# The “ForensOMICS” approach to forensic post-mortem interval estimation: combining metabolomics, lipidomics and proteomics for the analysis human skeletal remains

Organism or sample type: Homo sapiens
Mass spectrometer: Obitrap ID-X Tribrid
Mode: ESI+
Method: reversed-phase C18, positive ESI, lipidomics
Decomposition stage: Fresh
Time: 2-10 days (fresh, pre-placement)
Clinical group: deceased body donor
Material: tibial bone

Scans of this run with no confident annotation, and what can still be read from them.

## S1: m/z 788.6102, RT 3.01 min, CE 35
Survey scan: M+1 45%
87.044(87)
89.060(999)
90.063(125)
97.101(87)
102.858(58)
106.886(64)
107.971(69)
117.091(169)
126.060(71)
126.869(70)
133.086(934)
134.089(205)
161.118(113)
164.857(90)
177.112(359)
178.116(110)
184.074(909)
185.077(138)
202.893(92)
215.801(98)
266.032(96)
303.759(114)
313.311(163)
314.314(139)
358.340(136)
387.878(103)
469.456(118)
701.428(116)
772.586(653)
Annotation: Low-mass fragments fit 161.118 C8H17O3+, 117.091 C6H13O2+, 97.101 C7H13+, 89.060 C4H9O2+, 87.044 C4H7O2+. Possible markers: 89.060 (polyethylene glycol unit). No confident formula. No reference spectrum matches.

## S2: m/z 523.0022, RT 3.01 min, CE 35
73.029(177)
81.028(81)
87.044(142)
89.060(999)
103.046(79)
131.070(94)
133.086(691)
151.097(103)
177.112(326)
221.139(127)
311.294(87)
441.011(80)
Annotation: Low-mass fragments fit 151.097 C6H15O4+, 131.070 C6H11O3+, 89.060 C4H9O2+, 87.044 C4H7O2+, 73.029 C3H5O2+. Possible markers: 89.060 (polyethylene glycol unit). No confident formula. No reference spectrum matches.

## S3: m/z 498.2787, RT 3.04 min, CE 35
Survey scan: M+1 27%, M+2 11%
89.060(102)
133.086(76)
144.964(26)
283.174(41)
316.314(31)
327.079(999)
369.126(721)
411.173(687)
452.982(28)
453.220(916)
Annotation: Precursor loses C2H7N to 453.220. Low-mass fragments fit 89.060 C4H9O2+. Candidate ion formulas, none certain: C28H40N3O3S+, score 0.14. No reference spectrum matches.

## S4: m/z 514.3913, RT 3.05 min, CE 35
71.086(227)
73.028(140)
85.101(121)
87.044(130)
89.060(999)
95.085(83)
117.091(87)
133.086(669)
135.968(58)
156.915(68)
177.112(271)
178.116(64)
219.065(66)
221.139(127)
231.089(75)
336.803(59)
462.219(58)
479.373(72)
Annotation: Low-mass fragments fit 117.091 C6H13O2+, 95.085 C7H11+, 89.060 C4H9O2+, 87.044 C4H7O2+, 85.101 C6H13+, 73.028 C3H5O2+, 71.086 C5H11+. Possible markers: 89.060 (polyethylene glycol unit). No confident formula. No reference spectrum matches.

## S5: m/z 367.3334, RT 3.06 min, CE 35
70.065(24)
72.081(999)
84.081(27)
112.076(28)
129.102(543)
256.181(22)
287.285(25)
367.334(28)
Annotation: Ion C22H43N2O2+, likely [M+H]+ of C22H42N2O2; structure open. (p = 0.73).
Peak formulas, by exact mass: m/z 367.334 precursor; m/z 129.102 C6H13N2O+; m/z 72.081 C4H10N+
Chance of each structure for C22H42N2O2 [M+H]+: CCCCCCCCCCCCCCCC(=O)NCC(=O)N1CCCC1 (in silico) 0.14; other 0.86

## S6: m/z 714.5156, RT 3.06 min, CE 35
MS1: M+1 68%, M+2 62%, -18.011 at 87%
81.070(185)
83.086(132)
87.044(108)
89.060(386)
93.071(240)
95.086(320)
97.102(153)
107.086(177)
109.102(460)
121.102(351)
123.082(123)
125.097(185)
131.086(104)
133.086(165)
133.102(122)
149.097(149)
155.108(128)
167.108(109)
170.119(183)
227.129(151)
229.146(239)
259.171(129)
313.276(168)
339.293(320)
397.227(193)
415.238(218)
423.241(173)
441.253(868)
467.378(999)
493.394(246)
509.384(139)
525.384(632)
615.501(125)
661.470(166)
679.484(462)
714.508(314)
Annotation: Tentative composition C39H72NO10+. The call may need more than this one scan.

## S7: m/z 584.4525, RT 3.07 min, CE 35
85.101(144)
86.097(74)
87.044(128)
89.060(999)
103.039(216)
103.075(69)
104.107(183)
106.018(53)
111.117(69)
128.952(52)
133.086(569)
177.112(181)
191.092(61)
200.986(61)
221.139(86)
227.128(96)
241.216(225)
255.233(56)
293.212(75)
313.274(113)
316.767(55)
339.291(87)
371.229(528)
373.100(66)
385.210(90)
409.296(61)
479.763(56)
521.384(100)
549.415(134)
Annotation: Tentative composition C33H62NO7+. The call may need more than this one scan. (p = 0.77) The spectrum may be mixed.
Peak formulas, by exact mass: m/z 549.415 C33H57O6+ (loss of H2O + NH3); m/z 521.384 C31H53O6+ (loss of C2H9NO); m/z 409.296 C24H41O5+; m/z 371.229 C19H33NO6+•; m/z 313.274 C19H37O3+; m/z 293.212 C18H29O3+; m/z 241.216 C15H29O2+; m/z 227.128 C12H19O4+; m/z 191.092 C8H15O5+; m/z 111.117 C8H15+; m/z 103.075 C5H11O2+; m/z 103.039 C4H7O3+; m/z 87.044 C4H7O2+; m/z 85.101 C6H13+

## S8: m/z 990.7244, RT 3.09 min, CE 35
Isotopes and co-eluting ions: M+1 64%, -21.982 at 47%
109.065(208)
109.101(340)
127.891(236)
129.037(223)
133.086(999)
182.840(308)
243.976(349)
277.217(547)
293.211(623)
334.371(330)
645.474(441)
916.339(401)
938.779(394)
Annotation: Low-mass fragments fit 109.101 C8H13+, 109.065 C7H9O+. No confident formula. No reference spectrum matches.

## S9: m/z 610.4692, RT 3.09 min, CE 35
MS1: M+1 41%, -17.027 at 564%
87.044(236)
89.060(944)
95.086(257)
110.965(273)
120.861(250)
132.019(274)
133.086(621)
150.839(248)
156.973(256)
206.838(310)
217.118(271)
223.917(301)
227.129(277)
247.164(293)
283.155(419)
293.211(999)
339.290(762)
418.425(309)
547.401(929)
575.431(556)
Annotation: Tentative composition C35H64NO7+. (p = 0.66).
Peak formulas, by exact mass: m/z 575.431 C35H59O6+ (loss of H2O + NH3); m/z 547.401 C33H55O6+ (loss of C2H9NO); m/z 339.290 C21H39O3+; m/z 293.211 C18H29O3+; m/z 283.155 C15H23O5+; m/z 95.086 C7H11+; m/z 87.044 C4H7O2+
Chance of each structure for C35H60O7 [M+NH4]+: CCCCCCCCCCCCC(O)C1CCC(C(O)CCCCCC(=O)CC2CCC(CC3=CC(C)OC3=O)O2)O1 0.10; CCCCCCCCCCCCC(O)C1CCC(C(O)CCCCC(=O)CC2CCCC(CC3=CC(C)OC3=O)O2)O1 0.08; CCCCCCCCCCCCC(O)C1CCC(C(O)CCCCCC(=O)C=CCCC(O)CC2=CC(C)OC2=O)O1 0.04; CCCCCCCCC(O)C1CCC(C2CCC(C(O)CCCCC(=O)CCCCCCCC3=CC(C)OC3=O)O2)O1 0.04; other 0.74

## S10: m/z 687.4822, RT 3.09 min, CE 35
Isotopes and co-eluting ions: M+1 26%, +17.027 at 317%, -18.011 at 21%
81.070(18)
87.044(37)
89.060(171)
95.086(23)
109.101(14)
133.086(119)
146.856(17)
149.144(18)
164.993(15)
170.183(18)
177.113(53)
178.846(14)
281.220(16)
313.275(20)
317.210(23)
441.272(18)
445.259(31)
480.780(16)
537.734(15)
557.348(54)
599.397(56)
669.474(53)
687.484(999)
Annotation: Low-mass fragments fit 109.101 C8H13+, 95.086 C7H11+, 89.060 C4H9O2+, 87.044 C4H7O2+, 81.070 C6H9+. Possible markers: 89.060 (polyethylene glycol unit). No confident formula. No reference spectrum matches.

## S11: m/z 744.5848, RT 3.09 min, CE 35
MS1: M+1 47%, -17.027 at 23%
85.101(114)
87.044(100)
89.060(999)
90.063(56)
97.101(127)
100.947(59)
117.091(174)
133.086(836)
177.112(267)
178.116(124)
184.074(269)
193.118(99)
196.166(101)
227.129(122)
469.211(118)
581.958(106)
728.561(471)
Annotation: [M+NH4]+ of C38H78O12; a weak lead is CCCCCCCCCCCCCCCCOCCOCCOCCOCCOCCOCCOCCOCCOCCOCCOCCO or something close to it. (p = 0.52).
Peak formulas, by exact mass: m/z 227.129 C12H19O4+; m/z 184.074 C9H12O4+•; m/z 177.112 C8H17O4+; m/z 117.091 C6H13O2+; m/z 97.101 C7H13+; m/z 89.060 C4H9O2+; m/z 87.044 C4H7O2+; m/z 85.101 C6H13+
Chance of each structure for C38H78O12 [M+NH4]+: CCCCCCCCCCCCCCCCOCCOCCOCCOCCOCCOCCOCCOCCOCCOCCOCCO 0.30; other 0.70

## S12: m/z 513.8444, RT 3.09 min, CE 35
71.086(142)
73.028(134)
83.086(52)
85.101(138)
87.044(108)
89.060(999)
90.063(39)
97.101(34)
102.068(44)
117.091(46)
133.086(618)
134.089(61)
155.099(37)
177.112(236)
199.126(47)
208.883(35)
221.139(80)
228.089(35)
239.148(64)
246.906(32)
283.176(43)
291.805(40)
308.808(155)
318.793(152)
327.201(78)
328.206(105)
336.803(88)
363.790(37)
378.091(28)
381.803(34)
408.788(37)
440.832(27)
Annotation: Likely inorganic or metal-containing ion. A better scan would help confirm this. (p = 0.65)

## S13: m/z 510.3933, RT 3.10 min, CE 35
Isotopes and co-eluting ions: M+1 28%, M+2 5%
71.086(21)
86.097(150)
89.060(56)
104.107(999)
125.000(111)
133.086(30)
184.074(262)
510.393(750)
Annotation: Probably LPC O-18:0, C26H56NO6P, as [M+H]+. (p = 0.76).
Peak formulas, by exact mass: m/z 510.393 precursor; m/z 184.074 C5H15NO4P+; m/z 125.000 C2H6O4P+; m/z 104.107 C5H14NO+; m/z 86.097 C5H12N+

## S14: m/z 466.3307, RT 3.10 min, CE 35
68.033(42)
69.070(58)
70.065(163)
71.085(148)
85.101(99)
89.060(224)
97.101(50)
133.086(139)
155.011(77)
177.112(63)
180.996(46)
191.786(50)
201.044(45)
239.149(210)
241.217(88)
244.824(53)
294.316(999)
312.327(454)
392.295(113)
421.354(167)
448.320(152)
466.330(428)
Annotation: Low-mass fragments fit 89.060 C4H9O2+, 85.101 C6H13+, 71.085 C5H11+, 70.065 C4H8N+, 69.070 C5H9+. Possible markers: 89.060 (polyethylene glycol unit), 70.065 (proline immonium). No confident formula. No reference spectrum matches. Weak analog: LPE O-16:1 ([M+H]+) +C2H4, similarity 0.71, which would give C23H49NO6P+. The spectrum may be mixed.

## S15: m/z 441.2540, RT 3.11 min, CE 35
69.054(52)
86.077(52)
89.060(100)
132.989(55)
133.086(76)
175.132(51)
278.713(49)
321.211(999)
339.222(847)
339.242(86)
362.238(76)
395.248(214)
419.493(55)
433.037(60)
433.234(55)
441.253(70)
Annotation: Precursor loses CH2O2 to 395.248. Low-mass fragments fit 89.060 C4H9O2+. Candidate ion formulas, none certain: C21H37N4O4S+, score 0.30. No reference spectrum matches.

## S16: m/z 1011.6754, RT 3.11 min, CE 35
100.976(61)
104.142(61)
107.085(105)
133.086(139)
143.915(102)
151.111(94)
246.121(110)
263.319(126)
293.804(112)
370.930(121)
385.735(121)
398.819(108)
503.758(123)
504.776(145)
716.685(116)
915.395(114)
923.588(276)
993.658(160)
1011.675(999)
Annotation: Low-mass fragments fit 107.085 C8H11+. No confident formula. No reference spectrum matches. The spectrum may be mixed.
